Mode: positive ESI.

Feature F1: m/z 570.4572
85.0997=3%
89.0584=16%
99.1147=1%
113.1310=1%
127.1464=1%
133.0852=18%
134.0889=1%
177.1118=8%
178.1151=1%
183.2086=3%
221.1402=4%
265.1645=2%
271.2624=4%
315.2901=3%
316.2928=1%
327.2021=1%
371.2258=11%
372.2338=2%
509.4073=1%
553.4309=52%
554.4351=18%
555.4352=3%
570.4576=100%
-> The ion is C29H64NO9+. This ion alone may not settle the call. tR 406 s.

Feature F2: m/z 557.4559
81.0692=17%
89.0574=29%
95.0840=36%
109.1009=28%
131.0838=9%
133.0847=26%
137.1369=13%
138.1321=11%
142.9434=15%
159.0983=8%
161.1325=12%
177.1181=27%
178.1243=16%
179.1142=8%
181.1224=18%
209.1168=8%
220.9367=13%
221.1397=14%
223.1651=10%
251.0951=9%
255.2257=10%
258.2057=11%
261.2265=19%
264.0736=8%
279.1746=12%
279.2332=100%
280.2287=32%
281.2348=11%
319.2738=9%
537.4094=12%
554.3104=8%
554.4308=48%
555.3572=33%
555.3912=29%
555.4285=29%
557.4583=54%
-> The ion at 279.2332 would be the monomer if this is a proton-bound dimer. Small ions: 109.1009 C8H13+, 81.0692 C6H9+. No formula scored well. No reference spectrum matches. tR 412 s.

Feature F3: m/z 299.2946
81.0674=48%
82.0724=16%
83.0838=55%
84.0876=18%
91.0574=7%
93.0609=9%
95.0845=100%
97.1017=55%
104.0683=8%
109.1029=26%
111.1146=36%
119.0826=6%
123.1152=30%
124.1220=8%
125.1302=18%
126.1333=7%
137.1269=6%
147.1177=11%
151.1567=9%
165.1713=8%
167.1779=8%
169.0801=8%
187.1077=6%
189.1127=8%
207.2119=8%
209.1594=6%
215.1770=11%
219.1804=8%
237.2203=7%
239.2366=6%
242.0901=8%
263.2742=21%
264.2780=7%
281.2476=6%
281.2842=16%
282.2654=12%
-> The ion is C19H39O2+. This scan alone may not settle the call. tR 413 s.

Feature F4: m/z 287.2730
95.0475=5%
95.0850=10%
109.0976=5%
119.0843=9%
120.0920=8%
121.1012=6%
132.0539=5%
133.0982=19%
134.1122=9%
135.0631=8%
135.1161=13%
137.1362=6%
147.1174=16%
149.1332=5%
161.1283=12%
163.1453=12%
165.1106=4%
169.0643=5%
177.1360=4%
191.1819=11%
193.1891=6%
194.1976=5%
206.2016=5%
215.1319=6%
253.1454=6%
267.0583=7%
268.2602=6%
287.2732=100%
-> Tentative composition C21H35+. tR 432 s.

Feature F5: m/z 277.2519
85.0985=4%
93.0719=9%
95.0491=59% = C6H7O+
95.0822=14%
105.0684=7% = C8H9+
107.0844=3% = C8H11+
109.0976=5%
121.0511=4%
121.0822=3%
130.0454=3%
137.0990=4%
148.0871=4%
177.1276=4%
189.0005=3%
195.0902=5%
221.1917=4%
266.1473=3%
277.2504=100% = precursor
-> Tentative composition C19H33O+. tR 440 s.

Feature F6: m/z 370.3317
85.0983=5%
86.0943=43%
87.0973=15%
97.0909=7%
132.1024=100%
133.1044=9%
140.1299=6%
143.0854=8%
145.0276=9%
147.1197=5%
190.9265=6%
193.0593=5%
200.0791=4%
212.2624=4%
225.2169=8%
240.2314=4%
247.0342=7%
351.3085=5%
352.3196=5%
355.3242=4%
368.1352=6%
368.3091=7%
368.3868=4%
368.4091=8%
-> The ion is C22H44NO3+. tR 449 s.

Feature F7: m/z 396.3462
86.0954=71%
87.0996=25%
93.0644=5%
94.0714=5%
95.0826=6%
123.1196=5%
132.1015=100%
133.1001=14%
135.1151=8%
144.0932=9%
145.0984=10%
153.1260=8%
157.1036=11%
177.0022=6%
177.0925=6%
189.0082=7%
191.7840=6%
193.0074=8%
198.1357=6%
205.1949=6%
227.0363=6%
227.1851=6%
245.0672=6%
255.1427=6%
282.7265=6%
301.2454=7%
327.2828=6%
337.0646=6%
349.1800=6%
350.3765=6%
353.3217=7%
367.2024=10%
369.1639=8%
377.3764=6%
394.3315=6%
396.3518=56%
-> Tentative formulas, best first: C24H46NO3+ (score 0.62, explains 39%). The first would be C24H45NO3 as [M+H]+. Assuming C24H46NO3+: assigned ions: 153.1260 C10H17O+, 135.1151 C10H15+, 133.1001 C10H13+, 132.1015 C6H14NO2+, 86.0954 C5H12N+. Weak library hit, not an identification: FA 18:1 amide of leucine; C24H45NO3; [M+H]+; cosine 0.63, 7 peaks. tR 456 s.

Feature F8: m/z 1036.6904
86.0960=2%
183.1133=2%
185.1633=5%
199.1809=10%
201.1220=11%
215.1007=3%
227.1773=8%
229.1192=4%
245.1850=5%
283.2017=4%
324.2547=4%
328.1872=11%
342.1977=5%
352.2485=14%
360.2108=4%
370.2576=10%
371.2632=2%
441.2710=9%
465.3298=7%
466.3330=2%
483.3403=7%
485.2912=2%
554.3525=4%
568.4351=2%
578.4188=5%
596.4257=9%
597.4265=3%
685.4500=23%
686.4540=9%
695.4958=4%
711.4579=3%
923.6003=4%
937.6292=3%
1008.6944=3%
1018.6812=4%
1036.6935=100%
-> Losses from the precursor: CO to 1008.6944. Small ions: 86.0960 C5H12N+. No formula scored well. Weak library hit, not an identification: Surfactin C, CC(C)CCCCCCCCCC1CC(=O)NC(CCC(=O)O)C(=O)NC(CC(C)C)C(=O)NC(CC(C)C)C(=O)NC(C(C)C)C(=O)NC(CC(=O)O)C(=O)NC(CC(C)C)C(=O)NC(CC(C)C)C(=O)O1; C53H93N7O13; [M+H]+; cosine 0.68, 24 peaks. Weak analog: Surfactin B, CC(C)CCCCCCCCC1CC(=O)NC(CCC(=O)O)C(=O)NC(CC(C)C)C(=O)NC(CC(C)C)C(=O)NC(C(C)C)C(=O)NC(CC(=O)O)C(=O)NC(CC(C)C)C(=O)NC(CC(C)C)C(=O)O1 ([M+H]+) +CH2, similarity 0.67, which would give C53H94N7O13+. tR 460 s.

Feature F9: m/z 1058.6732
87.0423=4%
101.0947=2% = C6H13O+
117.0861=2%
121.1032=2%
127.1062=2%
203.1236=2% = C6H15N6O2+
319.2129=2% = C20H28N2Na+
320.2329=3% = C21H31NNa+
365.2491=2%
366.2477=5%
367.1089=2%
391.2700=4% = C24H36N2NaO+
392.2687=2%
463.2406=4%
481.2651=8%
489.3461=2%
559.3933=2%
594.3436=6%
665.4410=2%
671.4699=3%
707.4371=4%
742.4040=2%
742.5090=3%
743.5157=4%
814.4839=6%
832.7115=2%
945.5884=3%
946.5812=2%
986.6754=2%
1039.6843=2%
1040.6893=4%
1040.7388=2%
1056.5986=3%
1056.7258=3%
1056.7858=2%
1058.6724=100% = precursor
-> [M+Na]+ of C53H93N7O13; a weak lead is COC(=O)CCC1NC(=O)CC(CCCCCCCCC(C)C)OC(=O)C(C(C)C)NC(=O)C(CC(C)C)NC(=O)C(CC(=O)OC)NC(=O)C(C(C)C)NC(=O)C(CC(C)C)NC(=O)C(CC(C)C)NC1=O or something close to it. Class: Peptidomimetics. tR 462 s.

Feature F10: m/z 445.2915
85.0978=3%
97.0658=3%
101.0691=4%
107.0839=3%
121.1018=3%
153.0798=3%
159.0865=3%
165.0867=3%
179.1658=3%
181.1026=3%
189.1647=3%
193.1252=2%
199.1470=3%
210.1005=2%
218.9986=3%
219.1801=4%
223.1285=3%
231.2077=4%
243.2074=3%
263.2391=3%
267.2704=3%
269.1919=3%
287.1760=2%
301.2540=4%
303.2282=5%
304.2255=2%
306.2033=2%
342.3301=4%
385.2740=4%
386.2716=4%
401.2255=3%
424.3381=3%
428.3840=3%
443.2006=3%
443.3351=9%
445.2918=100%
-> Tentative composition C25H42NaO5+. This ion alone may not settle the call. tR 468 s.

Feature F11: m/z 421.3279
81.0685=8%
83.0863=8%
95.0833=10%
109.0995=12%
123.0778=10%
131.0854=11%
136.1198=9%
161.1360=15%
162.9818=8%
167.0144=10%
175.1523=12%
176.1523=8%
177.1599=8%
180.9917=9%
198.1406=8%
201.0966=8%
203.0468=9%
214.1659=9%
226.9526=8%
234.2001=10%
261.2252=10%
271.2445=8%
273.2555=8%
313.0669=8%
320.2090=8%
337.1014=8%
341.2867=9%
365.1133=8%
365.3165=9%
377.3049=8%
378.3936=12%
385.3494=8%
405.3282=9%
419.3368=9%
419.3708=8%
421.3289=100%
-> Tentative composition C24H46NaO4+. This ion alone may not settle the call. tR 495 s.

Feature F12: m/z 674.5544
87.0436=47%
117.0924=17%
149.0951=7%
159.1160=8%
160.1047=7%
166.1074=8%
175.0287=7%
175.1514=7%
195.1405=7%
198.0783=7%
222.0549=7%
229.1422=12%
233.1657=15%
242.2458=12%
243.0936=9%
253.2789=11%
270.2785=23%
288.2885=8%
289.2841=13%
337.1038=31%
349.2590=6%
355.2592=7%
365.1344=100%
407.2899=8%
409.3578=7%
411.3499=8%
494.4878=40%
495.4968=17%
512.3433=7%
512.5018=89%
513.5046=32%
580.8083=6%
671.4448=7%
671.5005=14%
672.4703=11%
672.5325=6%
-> Tentative composition C38H76NO8+. tR 508 s.

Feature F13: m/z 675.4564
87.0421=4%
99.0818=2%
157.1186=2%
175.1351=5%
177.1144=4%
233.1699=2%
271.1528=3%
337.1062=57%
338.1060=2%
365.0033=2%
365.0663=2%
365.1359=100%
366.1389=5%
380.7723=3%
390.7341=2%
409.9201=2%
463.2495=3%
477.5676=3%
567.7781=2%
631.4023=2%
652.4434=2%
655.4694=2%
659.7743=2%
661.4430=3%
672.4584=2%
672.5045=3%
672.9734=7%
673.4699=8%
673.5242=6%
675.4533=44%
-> Tentative formulas, best first: C38H63N2O8+ (score 0.15, explains 53%). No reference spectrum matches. tR 531 s.

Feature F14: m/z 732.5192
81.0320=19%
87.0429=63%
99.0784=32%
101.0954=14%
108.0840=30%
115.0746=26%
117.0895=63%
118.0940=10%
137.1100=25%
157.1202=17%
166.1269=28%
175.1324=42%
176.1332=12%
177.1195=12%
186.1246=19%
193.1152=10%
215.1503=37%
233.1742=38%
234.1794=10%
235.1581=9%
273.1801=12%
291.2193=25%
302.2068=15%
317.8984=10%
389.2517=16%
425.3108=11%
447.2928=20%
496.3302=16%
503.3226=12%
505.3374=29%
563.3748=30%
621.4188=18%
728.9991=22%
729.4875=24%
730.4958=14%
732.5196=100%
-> Small ions: 115.0746 C6H11O2+, 101.0954 C6H13O+, 87.0429 C4H7O2+. No formula scored well. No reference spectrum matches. tR 532 s.

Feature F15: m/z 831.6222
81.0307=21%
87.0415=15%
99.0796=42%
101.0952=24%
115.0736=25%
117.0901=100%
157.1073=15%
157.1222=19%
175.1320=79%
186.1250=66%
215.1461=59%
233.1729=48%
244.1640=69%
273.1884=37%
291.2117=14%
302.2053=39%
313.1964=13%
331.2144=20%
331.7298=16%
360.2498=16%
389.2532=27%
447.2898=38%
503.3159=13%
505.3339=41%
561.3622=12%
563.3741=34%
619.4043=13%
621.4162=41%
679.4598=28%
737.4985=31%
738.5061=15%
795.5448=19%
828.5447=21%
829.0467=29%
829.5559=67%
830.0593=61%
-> Small ions: 157.1073 C6H13N4O+, 117.0901 C6H13O2+, 101.0952 C6H13O+, 99.0796 C6H11O+. No formula scored well. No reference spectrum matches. tR 541 s.

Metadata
Source: Homo sapiens
Mass spectrometer: maXis
Run details: material: feces
Title: Danone fermentation study
MassIVE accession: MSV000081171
